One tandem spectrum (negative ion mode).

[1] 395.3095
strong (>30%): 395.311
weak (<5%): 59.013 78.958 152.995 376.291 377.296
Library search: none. No formula scored well. Precursor loses H2O to 377.296. Low-mass fragments fit 59.013 C2H3O2-.

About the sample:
Species named by the depositors: Rattus norvegicus
Acquired on: Thermo Q Exactive HF-X Orbitrap
This injection: method: negative ion mode, reversed phase HSS T3; chromatography: Reversed phase; ACQUITY UPLC HSS T3 (100 x 2.1mm,1.8um); material: Rat H9C2 cell line
Study: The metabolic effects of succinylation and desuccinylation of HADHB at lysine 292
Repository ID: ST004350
